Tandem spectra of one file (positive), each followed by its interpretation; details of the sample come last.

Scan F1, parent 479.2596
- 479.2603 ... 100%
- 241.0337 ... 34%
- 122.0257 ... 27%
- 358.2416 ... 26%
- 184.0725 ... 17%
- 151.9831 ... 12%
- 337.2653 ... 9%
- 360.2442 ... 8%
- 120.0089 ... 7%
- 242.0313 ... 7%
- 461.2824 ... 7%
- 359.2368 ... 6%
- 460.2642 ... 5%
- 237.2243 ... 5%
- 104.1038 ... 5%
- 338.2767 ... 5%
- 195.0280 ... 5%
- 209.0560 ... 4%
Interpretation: Unknown. tR 8.3 min.

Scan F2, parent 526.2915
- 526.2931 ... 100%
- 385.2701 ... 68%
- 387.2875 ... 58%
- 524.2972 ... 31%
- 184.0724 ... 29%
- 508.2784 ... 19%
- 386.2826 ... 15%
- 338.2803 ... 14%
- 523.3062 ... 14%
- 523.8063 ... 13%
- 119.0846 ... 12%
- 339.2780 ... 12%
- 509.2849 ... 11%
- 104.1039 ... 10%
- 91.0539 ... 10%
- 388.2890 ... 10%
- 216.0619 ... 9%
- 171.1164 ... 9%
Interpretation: Losses from the precursor: H2O to 508.2784, C2H8NO4P to 385.2701. Fragments with one fitting formula: 171.1164 C13H15+, 119.0846 C9H11+, 91.0539 C7H7+. tR 8.3 min.

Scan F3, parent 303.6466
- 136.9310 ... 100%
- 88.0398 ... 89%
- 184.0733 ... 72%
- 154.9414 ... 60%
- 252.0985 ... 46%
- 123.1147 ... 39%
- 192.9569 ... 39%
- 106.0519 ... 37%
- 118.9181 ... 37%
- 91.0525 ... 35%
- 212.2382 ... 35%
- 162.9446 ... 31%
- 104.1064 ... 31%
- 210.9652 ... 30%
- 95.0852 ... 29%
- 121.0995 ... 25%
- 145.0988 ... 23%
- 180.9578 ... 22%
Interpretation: Fragments with one fitting formula: 95.0852 C7H11+, 88.0398 C3H6NO2+. tR 8.2 min.

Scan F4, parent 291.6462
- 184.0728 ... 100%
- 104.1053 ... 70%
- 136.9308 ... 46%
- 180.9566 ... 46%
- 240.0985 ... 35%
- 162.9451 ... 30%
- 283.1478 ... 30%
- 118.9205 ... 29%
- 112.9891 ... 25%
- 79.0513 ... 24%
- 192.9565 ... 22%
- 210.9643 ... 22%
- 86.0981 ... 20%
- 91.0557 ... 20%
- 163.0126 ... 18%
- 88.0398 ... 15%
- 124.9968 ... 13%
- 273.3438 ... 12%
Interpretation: Fragments with one fitting formula: 88.0398 C3H6NO2+. tR 8.2 min.

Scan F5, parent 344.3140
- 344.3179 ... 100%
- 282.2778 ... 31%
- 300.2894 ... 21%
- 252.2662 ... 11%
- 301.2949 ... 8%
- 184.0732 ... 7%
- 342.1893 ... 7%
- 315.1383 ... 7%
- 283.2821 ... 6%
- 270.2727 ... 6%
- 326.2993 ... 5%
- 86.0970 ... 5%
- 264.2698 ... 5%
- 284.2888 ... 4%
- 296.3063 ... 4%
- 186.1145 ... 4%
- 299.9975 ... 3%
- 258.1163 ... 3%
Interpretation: Formula candidates: C20H42NO3+ (46% of fragment height). Assuming C20H42NO3+: peaks explained: 300.2894 C18H38NO2+, 282.2778 C18H36NO+, 252.2662 C17H34N+, 86.0970 C5H12N+. tR 8.3 min.

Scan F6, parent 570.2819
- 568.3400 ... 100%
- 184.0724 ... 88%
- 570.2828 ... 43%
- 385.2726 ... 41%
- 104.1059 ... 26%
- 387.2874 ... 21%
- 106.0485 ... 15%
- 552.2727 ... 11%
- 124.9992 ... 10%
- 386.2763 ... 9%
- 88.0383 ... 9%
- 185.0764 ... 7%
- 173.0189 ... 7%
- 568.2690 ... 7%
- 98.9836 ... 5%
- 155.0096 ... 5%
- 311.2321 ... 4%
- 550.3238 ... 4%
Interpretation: Composition C28H45NO9P+; not identified further. Class: Glycerophospholipids. Confidence 0.96. tR 8.3 min.
Fragment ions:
  570.2828 C28H45NO9P+ precursor
  552.2727 C28H43NO8P+
  387.2874 C25H39O3+
  385.2726 C25H37O3+
  184.0724 C5H15NO4P+
  173.0189 C3H10O6P+
  155.0096 C3H8O5P+
  124.9992 C2H6O4P+
  106.0485 C3H8NO3+
  104.1059 C5H14NO+
  98.9836 H4O4P+
  88.0383 C3H6NO2+

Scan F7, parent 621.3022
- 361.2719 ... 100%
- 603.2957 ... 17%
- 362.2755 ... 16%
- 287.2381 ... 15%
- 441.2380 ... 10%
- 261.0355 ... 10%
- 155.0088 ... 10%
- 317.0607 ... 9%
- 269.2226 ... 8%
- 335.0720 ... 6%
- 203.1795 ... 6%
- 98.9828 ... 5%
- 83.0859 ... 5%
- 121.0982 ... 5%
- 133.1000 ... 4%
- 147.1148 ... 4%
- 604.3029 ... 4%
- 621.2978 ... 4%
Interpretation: Probably LPI 20:4, C29H49O12P, as [M+H]+. Confidence 0.86. tR 8.3 min.
Fragment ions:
  621.2978 C29H50O12P+ precursor
  441.2380 C23H38O6P+
  361.2719 C23H37O3+
  269.2226 C20H29+
  203.1795 C15H23+
  155.0088 C3H8O5P+
  147.1148 C11H15+
  133.1000 C10H13+
  98.9828 H4O4P+
  83.0859 C6H11+

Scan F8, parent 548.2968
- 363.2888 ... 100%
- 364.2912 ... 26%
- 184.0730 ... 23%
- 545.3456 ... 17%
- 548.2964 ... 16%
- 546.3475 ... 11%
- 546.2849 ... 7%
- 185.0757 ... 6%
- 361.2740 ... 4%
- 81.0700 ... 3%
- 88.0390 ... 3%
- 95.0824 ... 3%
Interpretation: Probably LPS 20:3, C26H46NO9P, as [M+H]+. Confidence 0.89. tR 8.3 min.
Fragment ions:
  548.2964 C26H47NO9P+ precursor
  363.2888 C23H39O3+

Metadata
Source: Mus musculus
MS platform: Bruker impact HD (Q-TOF)
Study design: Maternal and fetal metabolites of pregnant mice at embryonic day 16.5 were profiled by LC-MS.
Run details: time: embryonic day 16.5
Data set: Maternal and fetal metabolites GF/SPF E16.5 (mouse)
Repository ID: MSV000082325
